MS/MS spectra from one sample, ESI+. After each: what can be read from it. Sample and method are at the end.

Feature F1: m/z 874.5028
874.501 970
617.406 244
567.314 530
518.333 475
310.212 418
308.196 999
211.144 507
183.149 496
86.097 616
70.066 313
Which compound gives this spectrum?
Small ions: 86.097 C5H12N+, 70.066 C4H8N+. Commonly read as 86.097 (leucine or isoleucine immonium), 70.066 (proline immonium), though other structures fit. No formula scored well. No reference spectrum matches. Elutes at 6.4 min.

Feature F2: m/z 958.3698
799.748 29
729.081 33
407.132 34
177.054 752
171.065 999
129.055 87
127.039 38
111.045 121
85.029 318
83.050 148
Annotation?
Small ions: 111.045 C6H7O2+, 85.029 C4H5O2+, 83.050 C5H7O+. No formula scored well. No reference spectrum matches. Elutes at 7.2 min.

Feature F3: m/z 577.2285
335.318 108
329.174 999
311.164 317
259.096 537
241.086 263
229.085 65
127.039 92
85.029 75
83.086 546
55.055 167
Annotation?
Tentative composition C29H37O12+. Elutes at 6.3 min.
Peak formulas, by exact mass: 55.055: C4H7+ | 83.086: C6H11+ | 85.029: C4H5O2+ | 127.039: C6H7O3+ | 229.085: C14H13O3+ | 241.086: C15H13O3+ | 259.096: C15H15O4+ | 311.164: C20H23O3+ | 329.174: C20H25O4+

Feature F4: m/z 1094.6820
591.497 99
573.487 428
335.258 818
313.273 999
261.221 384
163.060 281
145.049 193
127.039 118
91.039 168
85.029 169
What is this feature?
Small ions: 127.039 C6H7O3+, 91.039 C3H7O3+, 85.029 C4H5O2+. No formula scored well. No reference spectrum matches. Elutes at 8.0 min.

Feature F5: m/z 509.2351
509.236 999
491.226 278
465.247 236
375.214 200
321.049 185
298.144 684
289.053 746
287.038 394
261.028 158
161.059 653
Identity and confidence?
Ion C24H38NaO10+, likely [M+Na]+ of C24H38O10; structure open. This scan alone may not settle the call. Elutes at 6.1 min.
Peak formulas, by exact mass: 161.059: C10H9O2+ | 287.038: C9H12NaO9+ | 289.053: C9H14NaO9+ | 375.214: C20H32NaO5+ | 465.247: C23H38NaO8+ (CO2 lost) | 491.226: C24H36NaO9+ (H2O lost) | 509.236: precursor

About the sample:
Species: Teucrium scorodonia
Instrument: Orbitrap Fusion
Setting: botanical garden, adult live plants
Material: stem
Data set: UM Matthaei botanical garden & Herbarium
